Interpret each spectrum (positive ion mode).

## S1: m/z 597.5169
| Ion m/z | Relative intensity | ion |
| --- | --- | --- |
| 115.086 | 999 | C5H11N2O+ |
| 70.066 | 296 | C4H8N+ |
| 337.283 | 131 | C20H37N2O2+ |
| 351.299 | 89 | C21H39N2O2+ |
| 355.294 | 70 | C20H39N2O3+ |
| 319.273 | 64 | C20H35N2O+ |
| 116.070 | 64 | C5H10NO2+ |
| 338.267 | 59 | C20H36NO3+ |
| 369.310 | 47 | C21H41N2O3+ |
| 133.097 | 44 | C5H13N2O2+ |
| 333.289 | 43 |  |
| 352.283 | 38 |  |
Likely formula C35H68N2O5 ([M+H]+, ion C35H69N2O5+). Likely class: Carboxylic acids and derivatives. Estimated probability 1.00. Elutes at 23.6 min.
Structure candidates for C35H68N2O5 [M+H]+, most likely first: CCCCCCCCCCCCC(CC(=O)NC(CCCN)C(=O)O)OC(=O)CCCCCCCCCCCC(C)C (in silico): 0.10; CC(C)CCCCCCCCCCCC(=O)OC(CCCCCCCCCC(C)C)CC(=O)NC(CCCN)C(=O)O (in silico): 0.05; CCCCCCCCCCCCCCC(=O)OC(CCCCCCC)CCCCCCC(=O)NC(CCCN)C(=O)O: 0.03; 5-amino-2-(9-undecanoyloxynonadecanoylamino)pentanoic acid, CCCCCCCCCCC(=O)OC(CCCCCCCCCC)CCCCCCCC(=O)NC(CCCN)C(=O)O: 0.03; not listed: 0.79

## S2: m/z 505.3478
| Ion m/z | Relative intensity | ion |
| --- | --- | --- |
| 505.350 | 999 | C28H50NaO6+ precursor |
| 195.098 | 201 | C9H16NaO3+ |
| 311.257 | 126 | C19H35O3+ (C9H15NaO3 lost) |
| 299.183 | 86 | C14H28NaO5+ |
| 251.126 | 86 |  |
| 349.165 | 68 |  |
| 136.052 | 35 | C8H8O2+• |
| 95.086 | 18 | C7H11+ |
| 91.095 | 16 |  |
Likely formula C28H50O6 ([M+Na]+, ion C28H50NaO6+). Likely class: Glycerolipids. Estimated probability 0.80. Elutes at 23.6 min.

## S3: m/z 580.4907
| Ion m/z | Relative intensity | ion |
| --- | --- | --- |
| 115.086 | 999 |  |
| 76.040 | 592 | C2H6NO2+ |
| 439.341 | 446 | C26H47O5+ (C9H19N lost) |
| 109.101 | 275 | C8H13+ |
| 184.072 | 251 | C9H12O4+• |
| 116.090 | 209 |  |
| 70.065 | 183 | C4H8N+ |
| 95.086 | 177 | C7H11+ |
| 81.070 | 142 | C6H9+ |
| 83.086 | 77 | C6H11+ |
| 69.070 | 75 | C5H9+ |
| 97.101 | 74 | C7H13+ |
| 67.055 | 68 | C5H7+ |
| 121.100 | 67 | C9H13+ |
Best ion formula, uncertain: C35H66NO5+. Estimated probability 0.57. Elutes at 23.6 min.
Structure candidates, most likely first: CCCCCCCCCCCC1CCC(C2CCC(C(O)CCCCCCCCCCC3=CC(C)OC3=O)O2)O1 as [M+NH4]+: 0.04; 2-[9-[(Z)-tridec-9-enoyl]oxyicosanoylamino]acetic acid, CCCC=CCCCCCCCC(=O)OC(CCCCCCCCCCC)CCCCCCCC(=O)NCC(=O)O as [M+H]+: 0.03; 2-[9-[(Z)-hexadec-9-enoyl]oxyheptadecanoylamino]acetic acid, CCCCCCC=CCCCCCCCC(=O)OC(CCCCCCCC)CCCCCCCC(=O)NCC(=O)O as [M+H]+: 0.03; not listed: 0.90

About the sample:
Source: Maribacter dokdonensis
Mass spectrometer: Q Exactive Plus
Preparation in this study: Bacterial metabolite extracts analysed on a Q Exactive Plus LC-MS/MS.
Material: bacterial metabolite extract
Setting: Wadden Sea isolate
Title: microbeMASST submission MPI Bremen
